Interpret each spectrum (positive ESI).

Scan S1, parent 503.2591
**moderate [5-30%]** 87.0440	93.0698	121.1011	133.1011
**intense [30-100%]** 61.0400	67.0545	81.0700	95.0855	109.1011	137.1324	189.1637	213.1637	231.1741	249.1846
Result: Tentative formulas, best first: C23H39N2O10+ (100% of fragment height). Assuming C23H39N2O10+: fragment formulas: 249.1846 C16H25O2+, 231.1741 C16H23O+, 213.1637 C16H21+, 189.1637 C14H21+, 137.1324 C10H17+, 133.1011 C10H13+, 121.1011 C9H13+, 109.1011 C8H13+, 95.0855 C7H11+, 93.0698 C7H9+, 87.0440 C4H7O2+, 81.0700 C6H9+, 67.0545 C5H7+. It comes off at 4.9 min.

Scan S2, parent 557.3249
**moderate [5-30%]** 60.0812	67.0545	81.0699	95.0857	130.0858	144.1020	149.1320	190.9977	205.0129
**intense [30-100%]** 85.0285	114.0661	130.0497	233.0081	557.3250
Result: Low-mass fragments fit 149.1320 C11H17+, 144.1020 C7H14NO2+, 130.0497 C5H8NO3+, 114.0661 C4H8N3O+, 95.0857 C7H11+, 85.0285 C4H5O2+, 81.0699 C6H9+, 67.0545 C5H7+, 60.0812 C3H10N+. Commonly read as 85.0285 (the acylcarnitine marker), though other structures fit. It comes off at 4.9 min.

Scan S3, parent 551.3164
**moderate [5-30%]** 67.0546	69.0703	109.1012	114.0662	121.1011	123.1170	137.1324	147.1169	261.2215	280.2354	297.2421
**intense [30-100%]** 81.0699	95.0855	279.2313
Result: Low-mass fragments fit 147.1169 C11H15+, 137.1324 C10H17+, 123.1170 C9H15+, 121.1011 C9H13+, 114.0662 C4H8N3O+, 109.1012 C8H13+, 95.0855 C7H11+, 81.0699 C6H9+, 69.0703 C5H9+, 67.0546 C5H7+. It comes off at 4.9 min.

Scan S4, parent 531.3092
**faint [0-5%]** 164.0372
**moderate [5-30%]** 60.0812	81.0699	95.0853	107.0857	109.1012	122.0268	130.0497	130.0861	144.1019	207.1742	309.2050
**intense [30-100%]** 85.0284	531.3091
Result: Tentative formulas, best first: C26H47N2O7S+ (100% of fragment height). Assuming C26H47N2O7S+: main product ions: 309.2050 C18H29O4+, 207.1742 C14H23O+, 164.0372 C5H10NO3S+, 144.1019 C7H14NO2+, 130.0861 C6H12NO2+, 130.0497 C5H8NO3+, 122.0268 C3H8NO2S+, 109.1012 C8H13+, 107.0857 C8H11+, 95.0853 C7H11+, 85.0284 C4H5O2+, 81.0699 C6H9+, 60.0812 C3H10N+. It comes off at 5.0 min.

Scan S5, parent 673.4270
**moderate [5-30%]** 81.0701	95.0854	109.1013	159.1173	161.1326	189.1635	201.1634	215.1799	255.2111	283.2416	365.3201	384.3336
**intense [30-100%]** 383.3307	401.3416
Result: Tentative formulas, best first: C37H62NaO9+ (91% of fragment height); C34H61N2O11+ (97% of fragment height). Low-mass fragments fit 161.1326 C12H17+, 159.1173 C12H15+, 109.1013 C8H13+, 95.0854 C7H11+, 81.0701 C6H9+. It comes off at 5.0 min.

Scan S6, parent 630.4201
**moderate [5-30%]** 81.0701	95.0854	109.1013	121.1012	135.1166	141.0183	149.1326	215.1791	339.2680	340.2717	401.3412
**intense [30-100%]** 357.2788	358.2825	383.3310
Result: Ion formula probably C33H60NO10+. Another ion of the same compound would help confirm this. It comes off at 5.0 min.

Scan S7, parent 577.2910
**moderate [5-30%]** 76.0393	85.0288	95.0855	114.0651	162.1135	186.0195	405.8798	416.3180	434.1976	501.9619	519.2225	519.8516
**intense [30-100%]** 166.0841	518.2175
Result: Ion formula probably C28H46N2NaO7S+. It comes off at 5.0 min.
Peak formulas, by exact mass: 518.2175 = C25H37NNaO7S+ loss of C3H9N; 186.0195 = C5H9NNaO3S+; 166.0841 = C7H13NNaO2+; 95.0855 = C7H11+; 85.0288 = C4H5O2+; 76.0393 = C2H6NO2+

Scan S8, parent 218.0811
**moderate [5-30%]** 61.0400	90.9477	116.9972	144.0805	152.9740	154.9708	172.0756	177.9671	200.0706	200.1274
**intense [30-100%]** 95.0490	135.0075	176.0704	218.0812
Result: The ion is C12H12NO3+. This scan alone may not settle the call. It comes off at 5.0 min.
Peak formulas, by exact mass: 218.0812 = precursor; 200.0706 = C12H10NO2+ loss of H2O; 176.0704 = C10H10NO2+ loss of C2H2O; 172.0756 = C11H10NO+ loss of CH2O2; 144.0805 = C10H10N+ loss of C2H2O3; 95.0490 = C6H7O+

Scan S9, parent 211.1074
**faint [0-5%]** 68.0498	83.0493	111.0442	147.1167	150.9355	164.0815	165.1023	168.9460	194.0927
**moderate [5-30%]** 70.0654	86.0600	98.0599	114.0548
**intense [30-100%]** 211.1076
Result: [M+H]+ of C10H14N2O3; a weak lead is Cyclic-Pro-hyp, O=C1C2CC(O)CN2C(=O)C2CCCN12 or something close to it. Likely class: Carboxylic acids and derivatives. It comes off at 5.0 min.
Chance of each structure for C10H14N2O3 [M+H]+: 61% Cyclic-Pro-hyp, O=C1C2CC(O)CN2C(=O)C2CCCN12; 39% something else
Peak formulas, by exact mass: 211.1076 = precursor; 114.0548 = C5H8NO2+ loss of C5H7NO; 111.0442 = C6H7O2+; 98.0599 = C5H8NO+; 86.0600 = C4H8NO+; 70.0654 = C4H8N+; 68.0498 = C4H6N+

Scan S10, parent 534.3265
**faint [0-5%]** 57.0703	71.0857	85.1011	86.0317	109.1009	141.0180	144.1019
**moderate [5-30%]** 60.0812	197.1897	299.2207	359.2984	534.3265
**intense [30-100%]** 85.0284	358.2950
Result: Tentative formulas, best first: C26H48NO10+ (90% of fragment height). Assuming C26H48NO10+: fragment formulas: 358.2950 C20H40NO4+, 299.2207 C17H31O4+, 197.1897 C13H25O+, 85.0284 C4H5O2+. Neutral losses: C6H8O6 to 358.2950. It comes off at 5.0 min.

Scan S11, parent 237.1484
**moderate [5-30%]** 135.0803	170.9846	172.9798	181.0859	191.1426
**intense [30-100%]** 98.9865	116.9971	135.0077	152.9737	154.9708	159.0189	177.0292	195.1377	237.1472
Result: The ion is C14H21O3+. This scan alone may not settle the call. Some main peaks are unassigned, so the spectrum may be mixed. It comes off at 5.0 min.

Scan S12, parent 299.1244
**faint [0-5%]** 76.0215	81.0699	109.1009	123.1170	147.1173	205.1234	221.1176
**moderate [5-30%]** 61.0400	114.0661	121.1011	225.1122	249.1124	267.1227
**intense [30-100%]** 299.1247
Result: Likely formula C16H20O4 ([M+Na]+, ion C16H20NaO4+). Another ion of the same compound would help confirm this. It comes off at 5.0 min.
Peak formulas, by exact mass: 299.1247 = precursor; 249.1124 = C14H17O4+ loss of C2H3Na; 225.1122 = C12H17O4+ loss of C4H3Na; 221.1176 = C13H17O3+ loss of C3H3NaO; 147.1173 = C11H15+; 123.1170 = C9H15+; 121.1011 = C9H13+; 109.1009 = C8H13+; 81.0699 = C6H9+

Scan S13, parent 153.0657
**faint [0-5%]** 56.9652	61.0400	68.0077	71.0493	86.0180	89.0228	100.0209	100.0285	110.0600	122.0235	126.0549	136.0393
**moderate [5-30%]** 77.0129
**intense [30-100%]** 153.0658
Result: Likely N1-Methyl-2-pyridone-5-carboxamide, Cn1cc(C(N)=O)ccc1=O (C7H8N2O2, [M+H]+). It comes off at 5.0 min.
Chance of each structure for C7H8N2O2 [M+H]+: 86% N1-Methyl-2-pyridone-5-carboxamide, Cn1cc(C(N)=O)ccc1=O; 14% something else
Peak formulas, by exact mass: 153.0658 = precursor; 136.0393 = C7H6NO2+ loss of NH3; 126.0549 = C6H8NO2+ loss of HCN; 122.0235 = C6H4NO2+ loss of CH5N; 110.0600 = C6H8NO+ loss of HNCO; 77.0129 = C4HN2+ loss of C3H8O2; 71.0493 = C4H7O+ loss of C3H2N2O

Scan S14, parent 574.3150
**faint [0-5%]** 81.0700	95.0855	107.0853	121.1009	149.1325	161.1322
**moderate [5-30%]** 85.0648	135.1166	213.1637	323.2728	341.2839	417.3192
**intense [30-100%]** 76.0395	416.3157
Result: Tentative formulas, best first: C35H44NO6+ (91% of fragment height); C27H48N3O8S+ (100% of fragment height); C28H49NO9P+ (97% of fragment height). Low-mass fragments fit 135.1166 C10H15+, 85.0648 C5H9O+, 76.0395 C2H6NO2+. It comes off at 5.0 min.

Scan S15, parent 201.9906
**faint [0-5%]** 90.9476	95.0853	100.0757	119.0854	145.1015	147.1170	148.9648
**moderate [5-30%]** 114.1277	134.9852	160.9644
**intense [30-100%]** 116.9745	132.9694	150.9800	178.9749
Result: Likely inorganic or metal-containing ion. It comes off at 5.0 min.

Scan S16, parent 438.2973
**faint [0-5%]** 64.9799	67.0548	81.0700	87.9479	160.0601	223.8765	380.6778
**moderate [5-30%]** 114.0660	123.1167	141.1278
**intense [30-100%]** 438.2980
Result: The ion is C26H41NNaO3+. Another ion of the same compound would help confirm this. It comes off at 5.0 min.
Peak formulas, by exact mass: 438.2980 = precursor; 141.1278 = C9H17O+; 123.1167 = C9H15+; 81.0700 = C6H9+; 67.0548 = C5H7+

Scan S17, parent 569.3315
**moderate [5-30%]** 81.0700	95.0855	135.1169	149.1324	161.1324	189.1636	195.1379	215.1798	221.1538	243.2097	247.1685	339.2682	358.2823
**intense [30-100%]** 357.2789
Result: [M+H]+ of C30H48O10; probably CC(CCC(=O)O)C1CCC2C3C(O)CC4CC(OC5OC(C(=O)O)C(O)C(O)C5O)CCC4(C)C3CCC12C or a near isomer. It comes off at 5.0 min.
Peak formulas, by exact mass: 357.2789 = C24H37O2+; 339.2682 = C24H35O+; 247.1685 = C16H23O2+; 243.2097 = C18H27+; 221.1538 = C14H21O2+; 215.1798 = C16H23+; 195.1379 = C12H19O2+; 189.1636 = C14H21+; 161.1324 = C12H17+; 149.1324 = C11H17+; 135.1169 = C10H15+; 95.0855 = C7H11+; 81.0700 = C6H9+

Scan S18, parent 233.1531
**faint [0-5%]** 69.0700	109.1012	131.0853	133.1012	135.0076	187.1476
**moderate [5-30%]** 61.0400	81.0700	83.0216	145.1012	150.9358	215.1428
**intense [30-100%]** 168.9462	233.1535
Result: The ion is C15H21O2+. Some main peaks are unassigned, so the spectrum may be mixed. It comes off at 5.0 min.

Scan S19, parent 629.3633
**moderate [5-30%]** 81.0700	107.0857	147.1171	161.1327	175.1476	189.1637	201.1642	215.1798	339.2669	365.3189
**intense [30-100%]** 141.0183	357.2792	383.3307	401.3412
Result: Low-mass fragments fit 161.1327 C12H17+, 147.1171 C11H15+, 141.0183 C6H5O4+, 107.0857 C8H11+, 81.0700 C6H9+. It comes off at 5.0 min.

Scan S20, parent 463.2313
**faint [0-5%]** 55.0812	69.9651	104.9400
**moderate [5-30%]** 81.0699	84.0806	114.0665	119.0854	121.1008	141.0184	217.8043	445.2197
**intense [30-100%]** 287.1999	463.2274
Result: Tentative formulas, best first: C24H32N4NaO4+ (76% of fragment height). Neutral losses: C6H8O6 to 287.1999. Low-mass fragments fit 141.0184 C6H5O4+, 121.1008 C9H13+, 119.0854 C9H11+, 84.0806 C5H10N+, 81.0699 C6H9+. It comes off at 5.1 min.

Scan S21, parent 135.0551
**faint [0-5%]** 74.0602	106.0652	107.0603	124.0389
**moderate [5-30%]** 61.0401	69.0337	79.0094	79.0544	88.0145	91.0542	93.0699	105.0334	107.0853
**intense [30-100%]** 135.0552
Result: The ion is C7H7N2O+. It comes off at 5.1 min.

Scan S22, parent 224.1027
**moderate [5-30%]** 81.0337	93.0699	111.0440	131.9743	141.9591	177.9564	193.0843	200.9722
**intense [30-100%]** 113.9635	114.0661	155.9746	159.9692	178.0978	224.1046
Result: Neutral losses: CH2O2 to 178.0978. Low-mass fragments fit 114.0661 C4H8N3O+, 111.0440 C6H7O2+, 93.0699 C7H9+, 81.0337 C5H5O+. It comes off at 5.1 min.

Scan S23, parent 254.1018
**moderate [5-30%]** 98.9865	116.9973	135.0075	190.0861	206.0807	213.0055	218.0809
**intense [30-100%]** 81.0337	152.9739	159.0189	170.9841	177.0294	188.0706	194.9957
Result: Reads as calcium adduct ion (CaC6H20N3O5+). It comes off at 5.1 min.

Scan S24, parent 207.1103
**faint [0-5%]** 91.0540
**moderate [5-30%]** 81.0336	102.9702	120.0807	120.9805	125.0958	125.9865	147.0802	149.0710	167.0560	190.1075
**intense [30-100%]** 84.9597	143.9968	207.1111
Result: Ion formula probably C9H16N2NaO2+. Another ion of the same compound would help confirm this. Some main peaks are unassigned, so the spectrum may be mixed. It comes off at 5.1 min.

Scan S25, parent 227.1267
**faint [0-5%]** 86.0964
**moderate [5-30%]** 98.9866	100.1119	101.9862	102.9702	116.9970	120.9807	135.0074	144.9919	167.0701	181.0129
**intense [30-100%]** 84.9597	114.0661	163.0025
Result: Ion formula probably C12H19O4+. The call may need more than this one scan. Some main peaks are unassigned, so the spectrum may be mixed. It comes off at 5.1 min.

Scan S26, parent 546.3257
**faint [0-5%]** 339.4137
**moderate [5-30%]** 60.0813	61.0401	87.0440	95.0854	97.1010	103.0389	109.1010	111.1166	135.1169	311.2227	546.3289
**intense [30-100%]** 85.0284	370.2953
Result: Ion formula probably C27H48NO10+. It comes off at 5.1 min.
Peak formulas, by exact mass: 546.3289 = precursor; 370.2953 = C21H40NO4+; 311.2227 = C18H31O4+; 135.1169 = C10H15+; 111.1166 = C8H15+; 109.1010 = C8H13+; 103.0389 = C4H7O3+; 97.1010 = C7H13+; 95.0854 = C7H11+; 87.0440 = C4H7O2+; 85.0284 = C4H5O2+; 60.0813 = C3H10N+

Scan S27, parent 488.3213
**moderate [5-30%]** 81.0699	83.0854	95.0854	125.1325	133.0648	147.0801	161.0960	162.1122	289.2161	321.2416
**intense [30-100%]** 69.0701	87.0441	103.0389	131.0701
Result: Ion formula probably C25H46NO8+. It comes off at 5.1 min.
Peak formulas, by exact mass: 321.2416 = C20H33O3+; 162.1122 = C7H16NO3+; 161.0960 = C11H13O+; 147.0801 = C10H11O+; 133.0648 = C9H9O+; 131.0701 = C6H11O3+; 125.1325 = C9H17+; 103.0389 = C4H7O3+; 95.0854 = C7H11+; 87.0441 = C4H7O2+; 83.0854 = C6H11+; 81.0699 = C6H9+; 69.0701 = C5H9+

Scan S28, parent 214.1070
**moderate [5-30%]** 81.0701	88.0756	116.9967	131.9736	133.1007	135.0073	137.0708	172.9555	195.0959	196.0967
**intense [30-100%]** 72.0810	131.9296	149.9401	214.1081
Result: Ion formula probably C10H16NO4+. This scan alone may not settle the call. It comes off at 5.1 min.

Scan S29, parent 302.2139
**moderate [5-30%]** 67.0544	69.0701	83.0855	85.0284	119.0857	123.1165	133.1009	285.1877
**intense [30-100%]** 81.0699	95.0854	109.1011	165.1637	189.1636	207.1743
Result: Ion formula probably C16H32NO2S+. It comes off at 5.1 min.
Peak formulas, by exact mass: 285.1877 = C16H29O2S+ loss of NH3; 207.1743 = C14H23O+ loss of C2H9NOS; 189.1636 = C14H21+; 165.1637 = C12H21+; 133.1009 = C10H13+; 123.1165 = C9H15+; 119.0857 = C9H11+; 109.1011 = C8H13+; 95.0854 = C7H11+; 85.0284 = C4H5O2+; 83.0855 = C6H11+; 81.0699 = C6H9+; 69.0701 = C5H9+; 67.0544 = C5H7+

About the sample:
Species: Homo sapiens
Acquired on: Q Exactive
Material: urine
Clinical group: no diabetes, overweight
Method: C18 RP-UHPLC, positive mode, Q Exactive
Study: IIN - Seed Urine Data
